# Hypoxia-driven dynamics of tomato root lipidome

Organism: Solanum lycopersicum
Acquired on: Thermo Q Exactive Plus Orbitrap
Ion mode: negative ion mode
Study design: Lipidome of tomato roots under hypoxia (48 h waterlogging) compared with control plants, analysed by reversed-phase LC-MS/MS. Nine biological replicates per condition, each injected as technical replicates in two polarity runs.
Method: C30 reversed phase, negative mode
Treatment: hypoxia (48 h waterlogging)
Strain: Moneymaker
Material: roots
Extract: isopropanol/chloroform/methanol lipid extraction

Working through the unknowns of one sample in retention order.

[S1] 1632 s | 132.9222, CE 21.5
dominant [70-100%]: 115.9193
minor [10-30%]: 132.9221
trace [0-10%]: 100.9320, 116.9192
Reads as inorganic or metal-containing ion. A better scan would help confirm this. (p = 0.78)

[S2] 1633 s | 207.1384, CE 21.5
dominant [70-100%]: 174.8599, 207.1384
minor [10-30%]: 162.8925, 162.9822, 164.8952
Reads as inorganic or metal-containing ion. (p = 0.80) The spectrum may be mixed.

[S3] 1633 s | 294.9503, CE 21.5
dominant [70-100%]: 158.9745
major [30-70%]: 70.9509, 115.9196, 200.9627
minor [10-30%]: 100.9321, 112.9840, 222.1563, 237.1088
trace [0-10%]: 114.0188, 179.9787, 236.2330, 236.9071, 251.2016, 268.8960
Reads as inorganic or metal-containing ion. (p = 0.80)

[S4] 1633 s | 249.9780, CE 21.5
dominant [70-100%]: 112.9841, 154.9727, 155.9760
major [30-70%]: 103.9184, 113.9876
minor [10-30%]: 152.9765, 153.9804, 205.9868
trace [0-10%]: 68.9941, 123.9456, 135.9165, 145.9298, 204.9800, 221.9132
Reads as inorganic or metal-containing ion. (p = 0.80) The spectrum may be mixed.

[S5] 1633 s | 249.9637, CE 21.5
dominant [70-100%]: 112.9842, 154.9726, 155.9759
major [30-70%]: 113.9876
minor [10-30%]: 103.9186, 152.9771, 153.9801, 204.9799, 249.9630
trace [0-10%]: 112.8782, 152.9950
Reads as inorganic or metal-containing ion. (p = 0.80) The spectrum may be mixed.

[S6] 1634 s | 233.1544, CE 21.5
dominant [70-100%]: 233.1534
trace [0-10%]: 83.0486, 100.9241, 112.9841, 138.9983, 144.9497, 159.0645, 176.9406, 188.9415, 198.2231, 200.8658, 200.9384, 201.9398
Reads as inorganic or metal-containing ion. A better scan would help confirm this. (p = 0.78)

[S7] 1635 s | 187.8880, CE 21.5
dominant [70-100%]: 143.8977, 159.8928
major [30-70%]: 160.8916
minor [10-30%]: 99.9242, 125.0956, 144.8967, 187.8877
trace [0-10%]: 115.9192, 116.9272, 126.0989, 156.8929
Reads as inorganic or metal-containing ion. (p = 0.80)

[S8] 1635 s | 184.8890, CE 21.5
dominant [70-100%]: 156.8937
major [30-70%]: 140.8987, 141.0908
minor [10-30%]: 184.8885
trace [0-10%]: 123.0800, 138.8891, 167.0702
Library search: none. Formula: undetermined. Losses from the precursor: CO to 156.8937, CO2 to 140.8987. The spectrum may be mixed.

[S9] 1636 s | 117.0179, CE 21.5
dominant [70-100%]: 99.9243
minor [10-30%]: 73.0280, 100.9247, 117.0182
Reads as inorganic or metal-containing ion. (p = 0.80) The spectrum may be mixed.

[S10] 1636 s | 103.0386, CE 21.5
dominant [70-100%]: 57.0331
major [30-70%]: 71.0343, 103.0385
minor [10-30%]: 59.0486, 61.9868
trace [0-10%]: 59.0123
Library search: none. Formula: undetermined. Losses from the precursor: CO2 to 59.0486, CH2O2 to 57.0331.

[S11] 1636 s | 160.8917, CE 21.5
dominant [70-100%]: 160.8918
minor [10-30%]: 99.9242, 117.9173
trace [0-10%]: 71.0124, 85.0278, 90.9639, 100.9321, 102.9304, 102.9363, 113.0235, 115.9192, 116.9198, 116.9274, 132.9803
Reads as inorganic or metal-containing ion. (p = 0.80) The spectrum may be mixed.

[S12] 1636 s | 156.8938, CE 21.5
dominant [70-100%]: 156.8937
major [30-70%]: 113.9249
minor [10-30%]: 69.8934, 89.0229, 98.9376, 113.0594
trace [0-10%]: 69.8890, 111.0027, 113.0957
Reads as inorganic or metal-containing ion. (p = 0.80) The spectrum may be mixed.

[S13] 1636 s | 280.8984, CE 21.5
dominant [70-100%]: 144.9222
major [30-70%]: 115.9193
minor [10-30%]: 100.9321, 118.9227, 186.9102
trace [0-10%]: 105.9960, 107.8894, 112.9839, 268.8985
Reads as inorganic or metal-containing ion. (p = 0.80)

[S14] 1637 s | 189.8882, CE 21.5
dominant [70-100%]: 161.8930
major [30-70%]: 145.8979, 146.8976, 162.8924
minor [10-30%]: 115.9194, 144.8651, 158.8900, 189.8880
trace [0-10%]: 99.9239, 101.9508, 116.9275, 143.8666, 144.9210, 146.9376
Reads as inorganic or metal-containing ion. (p = 0.80)

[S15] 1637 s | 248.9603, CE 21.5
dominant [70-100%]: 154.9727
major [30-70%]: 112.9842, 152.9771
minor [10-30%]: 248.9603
Reads as inorganic or metal-containing ion. (p = 0.80)

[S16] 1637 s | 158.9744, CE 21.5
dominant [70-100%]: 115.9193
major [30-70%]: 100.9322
Reads as inorganic or metal-containing ion. (p = 0.80)

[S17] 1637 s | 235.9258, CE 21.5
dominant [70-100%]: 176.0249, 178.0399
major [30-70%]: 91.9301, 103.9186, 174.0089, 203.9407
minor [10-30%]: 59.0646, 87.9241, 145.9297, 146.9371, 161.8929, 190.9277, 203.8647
Reads as inorganic or metal-containing ion. (p = 0.80)

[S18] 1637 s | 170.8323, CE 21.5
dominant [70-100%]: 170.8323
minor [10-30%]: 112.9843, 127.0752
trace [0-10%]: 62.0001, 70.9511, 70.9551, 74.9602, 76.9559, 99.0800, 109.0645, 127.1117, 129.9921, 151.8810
Reads as inorganic or metal-containing ion. (p = 0.80)

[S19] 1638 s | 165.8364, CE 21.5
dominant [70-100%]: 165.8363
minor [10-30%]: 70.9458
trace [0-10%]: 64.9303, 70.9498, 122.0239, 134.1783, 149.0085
Reads as inorganic or metal-containing ion. (p = 0.80)

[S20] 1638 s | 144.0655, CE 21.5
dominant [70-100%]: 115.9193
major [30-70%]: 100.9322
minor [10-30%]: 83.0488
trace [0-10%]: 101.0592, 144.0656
Reads as inorganic or metal-containing ion. (p = 0.80)

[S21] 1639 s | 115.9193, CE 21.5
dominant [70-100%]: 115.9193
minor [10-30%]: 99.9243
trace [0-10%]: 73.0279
Reads as inorganic or metal-containing ion. (p = 0.80)

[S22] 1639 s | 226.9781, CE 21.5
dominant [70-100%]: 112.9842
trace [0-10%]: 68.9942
Reads as inorganic or metal-containing ion. A better scan would help confirm this. (p = 0.78)

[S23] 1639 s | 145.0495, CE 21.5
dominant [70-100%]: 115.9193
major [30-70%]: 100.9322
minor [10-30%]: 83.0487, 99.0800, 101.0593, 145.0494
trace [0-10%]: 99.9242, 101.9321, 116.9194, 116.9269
Reads as inorganic or metal-containing ion. A better scan would help confirm this. (p = 0.78) The spectrum may be mixed.

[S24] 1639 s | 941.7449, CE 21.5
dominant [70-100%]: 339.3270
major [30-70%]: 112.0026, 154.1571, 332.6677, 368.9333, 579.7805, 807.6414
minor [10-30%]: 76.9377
Ion formula probably C58H101O9-. A better scan would help confirm this.

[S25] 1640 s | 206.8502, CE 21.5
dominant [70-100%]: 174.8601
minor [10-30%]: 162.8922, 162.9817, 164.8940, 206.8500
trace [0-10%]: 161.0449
Reads as inorganic or metal-containing ion. (p = 0.80) The spectrum may be mixed.

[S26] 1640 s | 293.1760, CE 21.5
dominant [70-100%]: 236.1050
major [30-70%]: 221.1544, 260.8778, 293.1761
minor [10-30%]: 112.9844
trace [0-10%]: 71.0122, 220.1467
Ion C17H25O4-, likely [M-H]- of C17H26O4; structure open. A better scan would help confirm this. (p = 0.86)

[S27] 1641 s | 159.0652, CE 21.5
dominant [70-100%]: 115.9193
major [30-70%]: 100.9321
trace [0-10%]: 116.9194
Reads as inorganic or metal-containing ion. (p = 0.80) The spectrum may be mixed.

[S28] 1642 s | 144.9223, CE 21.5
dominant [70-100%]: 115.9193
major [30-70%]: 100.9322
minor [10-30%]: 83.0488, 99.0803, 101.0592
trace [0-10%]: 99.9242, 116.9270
Reads as inorganic or metal-containing ion. (p = 0.80)

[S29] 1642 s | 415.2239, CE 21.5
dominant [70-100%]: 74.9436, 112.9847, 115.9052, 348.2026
Ion formula probably C23H31N2O5-. This ion alone may not settle the call. Much of the strong signal is not assigned to this ion.
